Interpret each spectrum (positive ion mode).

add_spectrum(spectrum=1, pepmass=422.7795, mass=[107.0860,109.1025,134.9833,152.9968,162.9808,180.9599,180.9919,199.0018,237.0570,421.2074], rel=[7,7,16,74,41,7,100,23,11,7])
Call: Fragments with one fitting formula: 109.1025 C8H13+, 107.0860 C8H11+. Formula: undetermined. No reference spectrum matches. Observed at 10.6 min.

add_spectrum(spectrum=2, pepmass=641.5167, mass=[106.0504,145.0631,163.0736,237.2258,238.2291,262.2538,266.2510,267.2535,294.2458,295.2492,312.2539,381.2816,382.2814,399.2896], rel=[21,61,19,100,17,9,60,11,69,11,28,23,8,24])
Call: Ion formula probably C36H69N2O7+. A better scan would help confirm this. Confidence 0.55. Observed at 10.2 min.
Chance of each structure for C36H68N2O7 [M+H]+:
Topostin D (D640), CCCCCCCCCCCCCC(CC(=O)NCC(=O)NC(CO)C(=O)O)OC(=O)CCCCCCCCCCCC(C)C: 0.11
CC(C)CCCCCCCCCCCC(=O)OC(CCCCCCCCCCC(C)C)CC(=O)NCC(=O)NC(CO)C(=O)O: 0.11
NAGlySer 15:0/16:0, CCCCCCCCCCCCCCC(=O)OC(CCCCCCCC)CCCCCCC(=O)NCC(=O)NC(CO)C(=O)O: 0.07
not listed: 0.71
Fragment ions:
106.0504 C3H8NO3+
145.0631 C10H9O+
163.0736 C10H11O2+
262.2538 C18H32N+
294.2458 C18H32NO2+
312.2539 C18H34NO3+
381.2816 C19H41O7+
382.2814 C18H40NO7+
399.2896 C21H39N2O5+

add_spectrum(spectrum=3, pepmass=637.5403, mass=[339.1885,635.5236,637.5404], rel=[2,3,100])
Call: Ion formula probably C39H73O6+. This ion alone may not settle the call. Observed at 11.9 min.

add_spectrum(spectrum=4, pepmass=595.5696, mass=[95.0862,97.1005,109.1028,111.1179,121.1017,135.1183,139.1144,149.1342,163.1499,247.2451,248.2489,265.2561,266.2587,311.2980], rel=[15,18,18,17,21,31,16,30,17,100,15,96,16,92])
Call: The ion is C38H75O4+. Much of the strong signal is not assigned to this ion. Observed at 10.9 min.

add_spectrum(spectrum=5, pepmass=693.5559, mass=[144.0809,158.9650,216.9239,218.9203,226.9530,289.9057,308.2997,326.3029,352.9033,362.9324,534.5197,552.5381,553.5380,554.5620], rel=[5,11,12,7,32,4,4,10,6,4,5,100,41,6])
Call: Probably PE-Cer 35:0;O3, C37H77N2O7P, as [M+H]+. Confidence 0.88. Observed at 12.2 min.
Fragment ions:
144.0809 C10H10N+
326.3029 C20H40NO2+
552.5381 C35H70NO3+

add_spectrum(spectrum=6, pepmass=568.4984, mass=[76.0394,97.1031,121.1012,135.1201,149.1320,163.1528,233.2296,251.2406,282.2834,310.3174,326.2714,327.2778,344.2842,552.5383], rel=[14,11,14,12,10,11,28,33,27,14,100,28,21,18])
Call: Fragments with one fitting formula: 76.0394 C2H6NO2+. Formula: undetermined. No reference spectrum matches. Observed at 10.7 min.

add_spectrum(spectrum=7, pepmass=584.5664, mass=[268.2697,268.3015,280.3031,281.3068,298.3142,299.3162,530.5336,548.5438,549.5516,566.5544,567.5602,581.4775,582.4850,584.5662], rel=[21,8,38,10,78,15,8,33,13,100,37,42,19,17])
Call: Ion C36H74NO4+, likely [M+H]+ of C36H73NO4; structure open. Observed at 10.9 min.

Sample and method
Organism or sample type: Homo sapiens
Acquired on: maXis
Preparation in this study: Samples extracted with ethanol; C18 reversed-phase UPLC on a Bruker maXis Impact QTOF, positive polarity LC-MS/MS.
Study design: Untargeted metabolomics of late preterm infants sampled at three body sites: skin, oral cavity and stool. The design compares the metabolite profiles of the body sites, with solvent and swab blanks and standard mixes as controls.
Method: C18 RP-UPLC maXis Impact positive mode
Material: feces
Clinical group: healthy late preterm infant
